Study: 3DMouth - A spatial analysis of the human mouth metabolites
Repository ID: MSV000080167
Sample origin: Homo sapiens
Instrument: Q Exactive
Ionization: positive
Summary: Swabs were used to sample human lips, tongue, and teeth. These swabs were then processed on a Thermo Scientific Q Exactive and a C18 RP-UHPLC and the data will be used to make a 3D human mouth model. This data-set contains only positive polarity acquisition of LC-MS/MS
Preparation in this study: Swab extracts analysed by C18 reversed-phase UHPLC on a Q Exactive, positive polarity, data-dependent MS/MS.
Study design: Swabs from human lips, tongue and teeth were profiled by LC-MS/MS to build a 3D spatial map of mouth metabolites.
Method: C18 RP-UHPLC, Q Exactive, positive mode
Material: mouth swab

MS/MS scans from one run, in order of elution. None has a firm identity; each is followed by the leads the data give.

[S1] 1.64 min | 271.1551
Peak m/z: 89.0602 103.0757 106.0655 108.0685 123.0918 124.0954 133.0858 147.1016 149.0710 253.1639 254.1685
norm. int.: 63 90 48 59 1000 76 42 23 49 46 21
ion: - - [C7H8N+] - [C7H11N2+] - - - [C8H9N2O+] - -
Annotation: Ion C15H19N4O+, likely [M+H]+ of C15H18N4O; structure open. (p = 0.77).
Ranked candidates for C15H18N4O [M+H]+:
  1,3-bis(5-amino-2-methylphenyl)urea, Cc1ccc(N)cc1NC(=O)Nc1cc(N)ccc1C (34%)
  1,3-bis(3-amino-4-methylphenyl)urea, Cc1ccc(NC(=O)Nc2ccc(C)c(N)c2)cc1N (12%)
  1,3-bis(3-amino-2-methylphenyl)urea, Cc1c(N)cccc1NC(=O)Nc1cccc(N)c1C (5%)
  other (49%)

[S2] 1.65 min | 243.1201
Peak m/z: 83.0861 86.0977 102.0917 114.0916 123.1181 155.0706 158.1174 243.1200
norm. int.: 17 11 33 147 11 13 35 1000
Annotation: Composition C10H20NaO5+; not identified further. Another ion of the same compound would help confirm this.

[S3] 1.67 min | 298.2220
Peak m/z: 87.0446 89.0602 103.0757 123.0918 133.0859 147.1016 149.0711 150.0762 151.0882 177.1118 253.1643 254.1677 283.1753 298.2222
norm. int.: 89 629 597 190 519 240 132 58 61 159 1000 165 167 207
ion: [C4H7O2+] [C4H9O2+] [C5H11O2+] - [C6H13O3+] [C7H15O3+] - - - - [C11H25O6+ (C2H7N lost)] - - [precursor]
Annotation: Best ion formula, uncertain: C13H32NO6+. (p = 0.57)

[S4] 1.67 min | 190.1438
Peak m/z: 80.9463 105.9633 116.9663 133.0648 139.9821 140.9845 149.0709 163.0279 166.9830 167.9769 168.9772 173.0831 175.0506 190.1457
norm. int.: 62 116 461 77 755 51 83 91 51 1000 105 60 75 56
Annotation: Best ion formula, uncertain: C9H20NO3+. This spectrum alone may not be enough to confirm it. Much of the strong signal is not assigned to this ion.

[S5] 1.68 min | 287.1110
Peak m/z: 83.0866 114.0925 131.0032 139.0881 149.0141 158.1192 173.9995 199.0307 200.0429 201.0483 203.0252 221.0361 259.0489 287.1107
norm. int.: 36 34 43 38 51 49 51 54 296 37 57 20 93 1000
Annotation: Best ion formula, uncertain: C12H16N4NaO3+. Another ion of the same compound would help confirm this.

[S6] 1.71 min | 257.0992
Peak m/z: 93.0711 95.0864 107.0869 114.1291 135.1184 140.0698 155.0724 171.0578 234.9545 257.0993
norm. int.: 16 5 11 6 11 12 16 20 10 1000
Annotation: Composition C10H18NaO6+; not identified further. Another ion of the same compound would help confirm this.

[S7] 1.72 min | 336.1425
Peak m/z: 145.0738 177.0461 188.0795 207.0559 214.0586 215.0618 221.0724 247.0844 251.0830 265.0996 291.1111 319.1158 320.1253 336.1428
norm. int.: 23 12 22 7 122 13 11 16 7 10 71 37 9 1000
ion: [C7H10N2Na+] - [C8H11N3NaO+] [C13H7N2O+] [C9H9N3NaO2+] - [C14H9N2O+] [C14H12N2NaO+ (C2H7N3O lost)] [C15H11N2O2+ (CH8N3Na lost)] - - [C16H16N4NaO2+ (NH3 lost)] - [precursor]
Annotation: Best ion formula, uncertain: C16H19N5NaO2+. A better scan would help confirm this. (p = 0.64)

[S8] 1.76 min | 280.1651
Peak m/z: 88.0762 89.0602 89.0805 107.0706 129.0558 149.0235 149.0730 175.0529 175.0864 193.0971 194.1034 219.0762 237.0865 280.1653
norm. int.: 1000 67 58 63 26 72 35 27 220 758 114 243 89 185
ion: [C4H10NO+] - - [C4H11O3+] - [C8H5O3+] - - [C10H11N2O+] [C10H13N2O2+ (C4H9NO lost)] - - - [precursor]
Annotation: Best ion formula, uncertain: C14H22N3O3+. (p = 0.52)

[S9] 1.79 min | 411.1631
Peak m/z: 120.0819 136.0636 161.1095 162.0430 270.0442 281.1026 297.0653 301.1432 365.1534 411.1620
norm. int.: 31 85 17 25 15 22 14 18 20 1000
ion: [C8H10N+] [C7H8N2O+•] - [C8H6N2O2+•] - - - [C14H17N6O2+] - [precursor]
Annotation: Ion C16H23N6O7+, likely [M+H]+ of C16H22N6O7; structure open. A better scan would help confirm this. (p = 0.75)

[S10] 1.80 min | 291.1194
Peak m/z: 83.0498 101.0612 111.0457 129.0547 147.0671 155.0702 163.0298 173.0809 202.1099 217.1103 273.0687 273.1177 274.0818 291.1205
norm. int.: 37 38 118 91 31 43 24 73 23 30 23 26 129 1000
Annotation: Best ion formula, uncertain: C11H24KO6+. Another ion of the same compound would help confirm this.

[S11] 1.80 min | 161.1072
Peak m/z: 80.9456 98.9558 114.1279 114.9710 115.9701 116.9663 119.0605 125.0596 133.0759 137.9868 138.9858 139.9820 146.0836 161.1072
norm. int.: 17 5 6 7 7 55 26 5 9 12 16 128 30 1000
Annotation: Best ion formula, uncertain: C10H13N2+. This spectrum alone may not be enough to confirm it.

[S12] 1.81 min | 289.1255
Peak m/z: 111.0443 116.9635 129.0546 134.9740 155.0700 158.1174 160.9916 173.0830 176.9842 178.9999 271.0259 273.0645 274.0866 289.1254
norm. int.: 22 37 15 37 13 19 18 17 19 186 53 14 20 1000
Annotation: Best ion formula, uncertain: C11H22NaO7+. Another ion of the same compound would help confirm this.

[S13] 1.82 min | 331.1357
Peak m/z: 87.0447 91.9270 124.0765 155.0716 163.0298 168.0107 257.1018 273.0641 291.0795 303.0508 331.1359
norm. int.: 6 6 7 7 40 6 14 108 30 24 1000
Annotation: Best ion formula, uncertain: C13H24NaO8+. Another ion of the same compound would help confirm this.

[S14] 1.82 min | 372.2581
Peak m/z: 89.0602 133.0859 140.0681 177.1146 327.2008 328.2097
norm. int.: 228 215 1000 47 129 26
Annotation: Best ion formula, uncertain: C16H38NO8+. A better scan would help confirm this. Much of the strong signal is not assigned to this ion.

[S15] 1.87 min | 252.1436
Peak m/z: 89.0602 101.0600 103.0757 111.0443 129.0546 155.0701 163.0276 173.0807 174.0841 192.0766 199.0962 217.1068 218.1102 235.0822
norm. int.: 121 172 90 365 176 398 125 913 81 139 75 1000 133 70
ion: [C4H9O2+] [C5H9O2+] [C5H11O2+] [C6H7O2+] [C6H9O3+] - - - - - [C10H15O4+ (2 H2O + NH3 lost)] - - -
Annotation: Tentatively 6-[2-(2-hydroxyethoxy)ethoxy]-6-oxohexanoic acid, O=C(O)CCCCC(=O)OCCOCCO or a related isomer (C10H18O6, [M+NH4]+). (p = 0.52).
Ranked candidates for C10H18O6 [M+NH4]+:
  6-[2-(2-hydroxyethoxy)ethoxy]-6-oxohexanoic acid, O=C(O)CCCCC(=O)OCCOCCO (41%)
  bis(2-hydroxyethyl) hexanedioate, O=C(CCCCC(=O)OCCO)OCCO (22%)
  bis(2-hydroxyethyl) 3-methylpentanedioate, CC(CC(=O)OCCO)CC(=O)OCCO (4%)
  other (33%)

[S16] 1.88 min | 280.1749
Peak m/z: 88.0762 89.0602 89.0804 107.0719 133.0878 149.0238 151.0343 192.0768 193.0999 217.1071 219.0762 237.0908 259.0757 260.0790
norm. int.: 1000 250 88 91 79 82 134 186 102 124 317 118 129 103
ion: - [C4H9O2+] - - - - - - - - - - - -
Annotation: Best ion formula, uncertain: C12H26NO6+. A better scan would help confirm this. (p = 0.74)

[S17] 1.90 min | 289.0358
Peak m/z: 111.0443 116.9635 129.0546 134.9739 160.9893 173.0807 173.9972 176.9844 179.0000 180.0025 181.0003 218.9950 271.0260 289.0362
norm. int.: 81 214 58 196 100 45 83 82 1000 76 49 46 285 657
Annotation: Reads as metal adduct ion. (p = 0.61)

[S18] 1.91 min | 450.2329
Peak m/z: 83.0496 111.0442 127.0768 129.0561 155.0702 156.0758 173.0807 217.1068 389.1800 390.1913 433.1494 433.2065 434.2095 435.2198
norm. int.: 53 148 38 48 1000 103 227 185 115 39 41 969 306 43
ion: [C5H7O+] [C6H7O2+] - - - - - - [C18H29O9+ (C2H7NO lost)] - - [C20H33O10+ (NH3 lost)] - -
Annotation: Likely 1,4,7,14,17,20-hexaoxacyclohexacosane-8,13,21,26-tetrone, O=C1CCCCC(=O)OCCOCCOC(=O)CCCCC(=O)OCCOCCO1 (C20H32O10, [M+NH4]+). (p = 0.74).
Ranked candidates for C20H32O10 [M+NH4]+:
  1,4,7,14,17,20-hexaoxacyclohexacosane-8,13,21,26-tetrone, O=C1CCCCC(=O)OCCOCCOC(=O)CCCCC(=O)OCCOCCO1 (74%)
  other (26%)

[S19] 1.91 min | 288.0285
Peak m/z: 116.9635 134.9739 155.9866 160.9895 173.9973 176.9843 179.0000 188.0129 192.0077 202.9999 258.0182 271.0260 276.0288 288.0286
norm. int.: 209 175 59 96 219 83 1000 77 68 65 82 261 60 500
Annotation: Reads as iron adduct ion (FeC10H16O6+). (p = 0.79)

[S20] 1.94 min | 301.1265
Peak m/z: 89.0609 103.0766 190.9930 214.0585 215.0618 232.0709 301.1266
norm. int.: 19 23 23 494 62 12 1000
ion: - [C5H11O2+] - [C9H9N3NaO2+ (C4H9NO lost)] - - [precursor]
Annotation: Ion C13H18N4NaO3+, likely [M+Na]+ of C13H18N4O3; structure open. Another ion of the same compound would help confirm this. (p = 0.81)

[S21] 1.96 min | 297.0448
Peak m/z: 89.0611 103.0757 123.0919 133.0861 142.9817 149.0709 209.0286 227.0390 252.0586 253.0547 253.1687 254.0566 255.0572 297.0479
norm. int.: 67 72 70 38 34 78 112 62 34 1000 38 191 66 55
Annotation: Losses from the precursor: CO2 to 253.0547. Ranked ion formulas (unconfirmed): C12H14N2O3PS+ 0.14. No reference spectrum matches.

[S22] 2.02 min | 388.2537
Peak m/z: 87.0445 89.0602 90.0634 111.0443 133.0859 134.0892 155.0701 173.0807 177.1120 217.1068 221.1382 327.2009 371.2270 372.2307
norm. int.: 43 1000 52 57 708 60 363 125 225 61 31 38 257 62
ion: [C4H7O2+] [C4H9O2+] - [C6H7O2+] [C6H13O3+] - - - [C8H17O4+] - - - [C16H35O9+ (NH3 lost)] -
Annotation: [M+NH4]+ of C16H34O9; best candidate, uncertain: Octaethylene glycol, OCCOCCOCCOCCOCCOCCOCCOCCO. Class: Organooxygen compounds. (p = 0.54).
Ranked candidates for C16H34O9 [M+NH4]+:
  Octaethylene glycol, OCCOCCOCCOCCOCCOCCOCCOCCO (54%)
  other (46%)

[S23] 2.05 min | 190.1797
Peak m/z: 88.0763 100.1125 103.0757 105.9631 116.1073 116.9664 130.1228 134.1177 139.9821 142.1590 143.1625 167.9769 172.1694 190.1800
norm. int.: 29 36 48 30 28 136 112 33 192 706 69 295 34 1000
ion: [C4H10NO+] [C6H14N+ (C4H10O2 lost)] [C5H11O2+ (C5H13N lost)] - - - [C7H16NO+ (C3H8O lost)] [C6H16NO2+ (C4H8 lost)] - [C9H20N+ (CH4O2 lost)] - - [C10H22NO+ (H2O lost)] [precursor]
Annotation: Ion C10H24NO2+, likely [M+H]+ of C10H23NO2; structure open. (p = 0.75)

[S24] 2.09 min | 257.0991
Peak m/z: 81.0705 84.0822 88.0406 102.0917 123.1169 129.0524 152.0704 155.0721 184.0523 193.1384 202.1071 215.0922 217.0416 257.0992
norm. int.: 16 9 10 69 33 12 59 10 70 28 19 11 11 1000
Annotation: Small ions: 88.0406 C3H6NO2+, 81.0705 C6H9+. No formula scored well. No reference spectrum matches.

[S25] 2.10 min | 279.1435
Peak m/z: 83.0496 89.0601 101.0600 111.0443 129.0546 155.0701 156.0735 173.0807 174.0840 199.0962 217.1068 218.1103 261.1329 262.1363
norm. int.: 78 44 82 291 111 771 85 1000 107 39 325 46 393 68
ion: [C5H7O+] [C4H9O2+] [C5H9O2+] [C6H7O2+] [C6H9O3+] - - - - - - - [C12H21O6+ (H2O lost)] -
Annotation: Tentatively O=C(CCCCC(=O)OCCOCCO)OCCO or a related isomer (C12H22O7, [M+H]+). (p = 0.52).
Ranked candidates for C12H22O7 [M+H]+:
  O=C(CCCCC(=O)OCCOCCO)OCCO (27%)
  6-[2-[2-(2-hydroxyethoxy)ethoxy]ethoxy]-6-oxohexanoic acid, O=C(O)CCCCC(=O)OCCOCCOCCO (3%)
  other (70%)

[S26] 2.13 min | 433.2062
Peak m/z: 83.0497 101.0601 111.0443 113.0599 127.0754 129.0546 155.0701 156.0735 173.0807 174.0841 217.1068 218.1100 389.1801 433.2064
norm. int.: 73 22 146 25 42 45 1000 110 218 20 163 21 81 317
ion: [C5H7O+] - [C6H7O2+] - [C7H11O2+] [C6H9O3+] - - - - - - [C18H29O9+ (C2H4O lost)] [precursor]
Annotation: [M+H]+ of C20H32O10; best candidate, uncertain: 1,4,7,14,17,20-hexaoxacyclohexacosane-8,13,21,26-tetrone, O=C1CCCCC(=O)OCCOCCOC(=O)CCCCC(=O)OCCOCCO1. (p = 0.67).
Ranked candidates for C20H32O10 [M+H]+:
  1,4,7,14,17,20-hexaoxacyclohexacosane-8,13,21,26-tetrone, O=C1CCCCC(=O)OCCOCCOC(=O)CCCCC(=O)OCCOCCO1 (67%)
  other (33%)

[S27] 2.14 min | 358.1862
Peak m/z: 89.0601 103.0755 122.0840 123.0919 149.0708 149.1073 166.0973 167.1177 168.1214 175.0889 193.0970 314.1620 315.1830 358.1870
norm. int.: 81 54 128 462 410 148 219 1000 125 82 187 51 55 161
ion: - [C5H11O2+] [C7H10N2+•] [C7H11N2+] [C8H9N2O+] [C9H13N2+] [C8H12N3O+] [C9H15N2O+] - - [C10H13N2O2+] [C16H20N5O2+ (C2H4O lost)] [C17H23N4O2+ (HNCO lost)] [precursor]
Annotation: Ion C18H24N5O3+, likely [M+H]+ of C18H23N5O3; structure open. (p = 0.87)

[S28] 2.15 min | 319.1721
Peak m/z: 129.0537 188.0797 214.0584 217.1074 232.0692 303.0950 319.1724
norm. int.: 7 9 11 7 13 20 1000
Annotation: Best ion formula, uncertain: C13H28NaO7+. Another ion of the same compound would help confirm this.

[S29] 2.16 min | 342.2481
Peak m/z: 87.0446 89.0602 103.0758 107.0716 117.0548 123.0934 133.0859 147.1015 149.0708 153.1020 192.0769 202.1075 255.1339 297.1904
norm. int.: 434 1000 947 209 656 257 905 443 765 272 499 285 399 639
ion: [C4H7O2+] [C4H9O2+] [C5H11O2+] [C4H11O3+] [C5H9O3+] - [C6H13O3+] [C7H15O3+] - - - - - [C13H29O7+ (C2H7N lost)]
Annotation: Ion C15H36NO7+, likely [M+NH4]+ of C15H32O7; structure open. A better scan would help confirm this. (p = 0.74)
